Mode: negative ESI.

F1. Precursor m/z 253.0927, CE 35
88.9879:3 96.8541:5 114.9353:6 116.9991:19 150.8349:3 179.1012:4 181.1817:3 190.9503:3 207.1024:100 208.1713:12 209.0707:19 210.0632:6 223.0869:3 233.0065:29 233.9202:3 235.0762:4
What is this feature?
Best ion formula, uncertain: C9H17O8-. Much of the strong signal is not assigned to this ion. tR 1432 s.

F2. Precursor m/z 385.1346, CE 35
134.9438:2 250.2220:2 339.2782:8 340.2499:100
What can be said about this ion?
Best ion formula, uncertain: C14H25O12-. This ion alone may not settle the call. Much of the strong signal is not assigned to this ion. tR 1442 s.

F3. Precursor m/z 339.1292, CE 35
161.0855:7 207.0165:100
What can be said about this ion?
Composition C13H23O10-; not identified further. This scan alone may not settle the call. tR 1445 s.

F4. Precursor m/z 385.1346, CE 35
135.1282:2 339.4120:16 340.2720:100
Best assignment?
Composition C14H25O12-; not identified further. This ion alone may not settle the call. Much of the strong signal is not assigned to this ion. tR 1445 s.

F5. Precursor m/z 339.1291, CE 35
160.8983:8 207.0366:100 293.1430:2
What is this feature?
Composition C13H23O10-; not identified further. This scan alone may not settle the call. tR 1448 s.

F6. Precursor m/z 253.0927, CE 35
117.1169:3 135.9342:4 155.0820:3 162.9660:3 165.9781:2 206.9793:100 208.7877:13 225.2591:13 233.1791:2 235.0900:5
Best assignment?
Best ion formula, uncertain: C9H17O8-. This scan alone may not settle the call. Much of the strong signal is not assigned to this ion. tR 1460 s.

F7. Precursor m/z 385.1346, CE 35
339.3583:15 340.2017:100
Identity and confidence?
Composition C14H25O12-; not identified further. This ion alone may not settle the call. Much of the strong signal is not assigned to this ion. tR 1465 s.

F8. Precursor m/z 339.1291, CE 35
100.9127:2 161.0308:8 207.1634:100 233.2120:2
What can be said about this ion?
Composition C13H23O10-; not identified further. This scan alone may not settle the call. Much of the strong signal is not assigned to this ion. tR 1471 s.

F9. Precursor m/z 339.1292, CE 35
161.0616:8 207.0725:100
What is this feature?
Composition C13H23O10-; not identified further. This scan alone may not settle the call. tR 1473 s.

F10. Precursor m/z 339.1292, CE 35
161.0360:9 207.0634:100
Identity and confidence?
Composition C13H23O10-; not identified further. This scan alone may not settle the call. Much of the strong signal is not assigned to this ion. tR 1475 s.

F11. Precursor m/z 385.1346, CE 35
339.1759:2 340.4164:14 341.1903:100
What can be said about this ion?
Best ion formula, uncertain: C14H25O12-. This ion alone may not settle the call. Much of the strong signal is not assigned to this ion. tR 1475 s.

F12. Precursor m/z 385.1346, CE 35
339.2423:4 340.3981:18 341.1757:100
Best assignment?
Best ion formula, uncertain: C14H25O12-. This ion alone may not settle the call. Much of the strong signal is not assigned to this ion. tR 1477 s.

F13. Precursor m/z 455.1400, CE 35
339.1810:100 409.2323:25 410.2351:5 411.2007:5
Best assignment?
Tentative formulas, best first: C20H28N2O6PS- (52% of fragment height). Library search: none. tR 1484 s.

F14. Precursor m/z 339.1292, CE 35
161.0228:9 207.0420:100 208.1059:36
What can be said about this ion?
Composition C13H23O10-; not identified further. This scan alone may not settle the call. Much of the strong signal is not assigned to this ion. tR 1486 s.

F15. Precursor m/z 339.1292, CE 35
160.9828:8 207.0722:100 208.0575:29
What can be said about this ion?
Composition C13H23O10-; not identified further. This scan alone may not settle the call. tR 1488 s.

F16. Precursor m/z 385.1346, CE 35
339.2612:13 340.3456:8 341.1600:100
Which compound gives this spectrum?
Composition C14H25O12-; not identified further. This ion alone may not settle the call. Much of the strong signal is not assigned to this ion. tR 1490 s.

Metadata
Listed for the study as a whole: Petroselinum crispum, blank sample
Acquired on: LTQ-FT (Thermo Fisher Scientific)
Run details: cultivar: Paramount; treatment: cultivation shelf grown; organism: Petroselinum crispum; tissue: root
Data set: LC-MS analysis of parsley
Accession: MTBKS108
